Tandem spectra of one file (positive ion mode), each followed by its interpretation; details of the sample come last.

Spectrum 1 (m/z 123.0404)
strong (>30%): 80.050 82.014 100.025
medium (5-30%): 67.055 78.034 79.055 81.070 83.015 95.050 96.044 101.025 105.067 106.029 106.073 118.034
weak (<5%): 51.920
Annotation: Likely magnesium adduct ion: MgC4H7N2O+. It comes off at 157 s. CE 40.

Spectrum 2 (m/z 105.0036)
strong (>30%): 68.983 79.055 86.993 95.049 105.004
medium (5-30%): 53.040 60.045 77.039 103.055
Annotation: Precursor loses H2O to 86.993, 2 H2O to 68.983. It comes off at 157 s. CE 40.

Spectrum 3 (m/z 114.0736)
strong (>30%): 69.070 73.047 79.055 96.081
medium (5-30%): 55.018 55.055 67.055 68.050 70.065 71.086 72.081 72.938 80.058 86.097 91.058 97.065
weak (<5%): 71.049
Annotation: No annotation. The spectrum may be mixed. It comes off at 157 s. CE 40.

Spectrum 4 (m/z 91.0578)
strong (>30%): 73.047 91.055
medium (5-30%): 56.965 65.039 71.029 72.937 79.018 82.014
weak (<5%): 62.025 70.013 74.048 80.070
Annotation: Reads as siloxane background ion. This scan alone may not settle the call. The spectrum may be mixed. It comes off at 157 s. CE 40.

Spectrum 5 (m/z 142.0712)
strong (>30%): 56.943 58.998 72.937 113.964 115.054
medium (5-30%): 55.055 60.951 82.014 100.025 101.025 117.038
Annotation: Reads as inorganic or metal-containing ion. This scan alone may not settle the call. It comes off at 158 s. CE 40.

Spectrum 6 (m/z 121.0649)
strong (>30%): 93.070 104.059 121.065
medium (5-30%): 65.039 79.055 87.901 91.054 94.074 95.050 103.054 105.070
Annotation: Composition C8H9O+; not identified further. The spectrum may be mixed. It comes off at 158 s. CE 40.

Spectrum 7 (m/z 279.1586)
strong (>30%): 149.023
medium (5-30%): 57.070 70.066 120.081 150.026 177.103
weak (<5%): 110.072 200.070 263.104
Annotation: [M+H]+ of C16H22O4; a weak lead is Dibutyl phthalate, CCCCOC(=O)c1ccccc1C(=O)OCCCC or something close to it. Likely class: Benzene and substituted derivatives. This scan alone may not settle the call. It comes off at 158 s. CE 40.
Chance of each structure for C16H22O4 [M+H]+: Dibutyl phthalate, CCCCOC(=O)c1ccccc1C(=O)OCCCC (0.53); Diisobutyl phthalate, CC(C)COC(=O)c1ccccc1C(=O)OCC(C)C (0.08); other (0.39)
Peaks: 149.023 C8H5O3+; 57.070 C4H9+

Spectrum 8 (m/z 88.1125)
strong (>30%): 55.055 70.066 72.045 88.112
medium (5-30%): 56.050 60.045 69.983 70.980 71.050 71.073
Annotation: Not annotated. The spectrum may be mixed. It comes off at 158 s. CE 40.

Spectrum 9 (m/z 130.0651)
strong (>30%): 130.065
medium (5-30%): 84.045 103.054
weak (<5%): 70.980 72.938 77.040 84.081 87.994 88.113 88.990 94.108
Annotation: Tentative composition C9H8N+. The spectrum may be mixed. It comes off at 158 s. CE 40.

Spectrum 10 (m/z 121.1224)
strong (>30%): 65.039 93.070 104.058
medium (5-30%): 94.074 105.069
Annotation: Not annotated. It comes off at 158 s. CE 40.

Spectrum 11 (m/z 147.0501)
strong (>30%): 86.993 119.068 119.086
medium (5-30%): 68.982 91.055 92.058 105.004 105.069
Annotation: Precursor loses C3H6 to 105.004. It comes off at 158 s. CE 40.

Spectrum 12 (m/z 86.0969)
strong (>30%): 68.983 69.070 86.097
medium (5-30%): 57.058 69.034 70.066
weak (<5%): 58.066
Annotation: C5H12N+; most likely C5H11N as [M+H]+. No structure assigned. It comes off at 158 s. CE 40.

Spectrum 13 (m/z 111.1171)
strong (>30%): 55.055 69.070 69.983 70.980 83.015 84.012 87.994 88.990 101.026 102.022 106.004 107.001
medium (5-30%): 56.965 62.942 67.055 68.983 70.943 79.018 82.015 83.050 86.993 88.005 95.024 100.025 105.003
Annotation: Composition C8H15+; not identified further. Possibly formed in the source. Some main peaks are unassigned, so the spectrum may be mixed. The spectrum may be mixed. It comes off at 158 s. CE 40.

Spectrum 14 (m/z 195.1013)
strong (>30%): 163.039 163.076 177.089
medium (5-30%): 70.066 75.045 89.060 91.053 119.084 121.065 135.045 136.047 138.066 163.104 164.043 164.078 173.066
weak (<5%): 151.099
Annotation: Composition C11H15O3+; not identified further. This scan alone may not settle the call. It comes off at 158 s. CE 40.

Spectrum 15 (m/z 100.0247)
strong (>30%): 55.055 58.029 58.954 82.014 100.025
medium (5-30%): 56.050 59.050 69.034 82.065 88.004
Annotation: Precursor loses H2O to 82.014. It comes off at 158 s. CE 40.

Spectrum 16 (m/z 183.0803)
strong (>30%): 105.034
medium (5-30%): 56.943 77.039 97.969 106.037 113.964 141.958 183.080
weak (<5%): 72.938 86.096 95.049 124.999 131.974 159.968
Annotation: [M+H]+ of C13H10O, probably Benzophenone, O=C(c1ccccc1)c1ccccc1. Likely class: Benzene and substituted derivatives. It comes off at 158 s. CE 40.
Chance of each structure for C13H10O [M+H]+: Benzophenone, O=C(c1ccccc1)c1ccccc1 (0.83); other (0.17)
Peaks: 183.080 C13H11O+ precursor; 105.034 C7H5O+ benzoyl; 95.049 C6H7O+ (C7H4 lost); 77.039 C6H5+ phenyl

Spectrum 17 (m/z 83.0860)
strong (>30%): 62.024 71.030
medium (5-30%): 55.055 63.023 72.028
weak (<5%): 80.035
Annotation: By mass alone: 55.055 C4H7+. The spectrum may be mixed. It comes off at 158 s. CE 40.

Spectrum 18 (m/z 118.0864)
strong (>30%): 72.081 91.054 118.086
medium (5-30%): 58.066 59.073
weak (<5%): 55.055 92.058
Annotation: Composition C5H12NO2+; not identified further. The spectrum may be mixed. It comes off at 158 s. CE 40.

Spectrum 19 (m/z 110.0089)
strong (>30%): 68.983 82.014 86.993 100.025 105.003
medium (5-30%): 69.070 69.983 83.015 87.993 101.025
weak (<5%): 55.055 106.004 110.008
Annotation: Likely magnesium adduct ion: MgC3H4NO2+. It comes off at 158 s. CE 40.

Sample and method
Sample origin: Homo sapiens
Mass spectrometer: Thermo Orbitrap Exploris 120
Preparation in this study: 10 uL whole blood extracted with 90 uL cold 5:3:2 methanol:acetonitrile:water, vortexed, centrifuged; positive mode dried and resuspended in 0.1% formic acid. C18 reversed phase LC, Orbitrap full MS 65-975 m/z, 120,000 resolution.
Method: positive ion mode, C18
Material: whole blood
Sample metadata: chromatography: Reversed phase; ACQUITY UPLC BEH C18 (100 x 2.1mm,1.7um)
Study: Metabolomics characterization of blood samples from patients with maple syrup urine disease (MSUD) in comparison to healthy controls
